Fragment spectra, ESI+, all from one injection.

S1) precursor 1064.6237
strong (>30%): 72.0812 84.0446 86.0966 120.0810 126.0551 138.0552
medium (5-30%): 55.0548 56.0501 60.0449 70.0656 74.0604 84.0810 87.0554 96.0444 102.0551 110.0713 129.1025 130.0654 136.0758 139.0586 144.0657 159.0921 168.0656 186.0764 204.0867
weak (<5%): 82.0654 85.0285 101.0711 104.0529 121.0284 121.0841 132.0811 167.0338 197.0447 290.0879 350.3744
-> Small ions: 168.0656 C8H10NO3+, 159.0921 C10H11N2+, 144.0657 C6H10NO3+, 138.0552 C7H8NO2+, 136.0758 C8H10NO+, 130.0654 C9H8N+, 129.1025 C6H13N2O+, 126.0551 C6H8NO2+, 120.0810 C8H10N+, 110.0713 C5H8N3+, 102.0551 C4H8NO2+, 96.0444 C5H6NO+, 87.0554 C3H7N2O+, 86.0966 C5H12N+, 84.0810 C5H10N+, 84.0446 C4H6NO+, 74.0604 C3H8NO+, 72.0812 C4H10N+, 70.0656 C4H8N+, 60.0449 C2H6NO+, 55.0548 C4H7+. Formula: undetermined. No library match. tR 255 s.

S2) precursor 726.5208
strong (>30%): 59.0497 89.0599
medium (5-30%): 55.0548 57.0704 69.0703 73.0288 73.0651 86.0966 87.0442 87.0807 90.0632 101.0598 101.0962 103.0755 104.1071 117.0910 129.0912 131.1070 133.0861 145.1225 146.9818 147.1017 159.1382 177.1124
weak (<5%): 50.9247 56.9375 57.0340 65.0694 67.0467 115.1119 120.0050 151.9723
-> Small ions: 159.1382 C9H19O2+, 147.1017 C7H15O3+, 145.1225 C8H17O2+, 133.0861 C6H13O3+, 131.1070 C7H15O2+, 129.0912 C7H13O2+, 117.0910 C6H13O2+, 104.1071 C5H14NO+, 103.0755 C5H11O2+, 101.0962 C6H13O+, 101.0598 C5H9O2+, 89.0599 C4H9O2+, 87.0807 C5H11O+, 87.0442 C4H7O2+, 86.0966 C5H12N+, 73.0651 C4H9O+, 73.0288 C3H5O2+, 69.0703 C5H9+, 59.0497 C3H7O+, 57.0704 C4H9+, 55.0548 C4H7+. Formula: undetermined. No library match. tR 313 s.

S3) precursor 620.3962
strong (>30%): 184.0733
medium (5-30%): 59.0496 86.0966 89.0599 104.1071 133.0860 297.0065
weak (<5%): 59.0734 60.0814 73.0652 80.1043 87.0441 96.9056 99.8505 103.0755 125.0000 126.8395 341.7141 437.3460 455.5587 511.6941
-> Small ions: 133.0860 C6H13O3+, 104.1071 C5H14NO+, 89.0599 C4H9O2+, 86.0966 C5H12N+, 59.0496 C3H7O+. Tentative formulas, best first: C38H54NO6+, score 0.18. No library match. tR 333 s.

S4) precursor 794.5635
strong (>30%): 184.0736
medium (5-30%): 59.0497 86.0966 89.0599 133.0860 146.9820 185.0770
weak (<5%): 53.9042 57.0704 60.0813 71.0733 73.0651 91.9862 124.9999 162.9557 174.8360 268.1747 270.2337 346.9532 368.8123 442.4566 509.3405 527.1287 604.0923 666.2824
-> Small ions: 133.0860 C6H13O3+, 89.0599 C4H9O2+, 86.0966 C5H12N+, 59.0497 C3H7O+. Formula: undetermined. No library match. tR 375 s.

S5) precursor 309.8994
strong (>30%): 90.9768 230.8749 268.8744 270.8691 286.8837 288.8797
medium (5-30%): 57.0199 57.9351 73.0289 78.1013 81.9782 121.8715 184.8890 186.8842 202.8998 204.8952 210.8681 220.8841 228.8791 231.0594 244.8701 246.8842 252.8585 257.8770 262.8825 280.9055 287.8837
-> Reads as inorganic or metal-containing ion. Estimated probability 0.65. tR 493 s.

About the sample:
Organism or sample type: Mus musculus
Mass spectrometer: Q Exactive
Preparation in this study: Feces extracted with cold 50% methanol (10 uL per mg), bead homogenized. UHPLC Kinetex C18, water/acetonitrile with 0.1% formic acid, 10 min gradient, Q Exactive, positive ESI, DDA.
This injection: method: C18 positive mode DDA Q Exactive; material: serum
Study: Maternal Infant Mouse Antibiotics
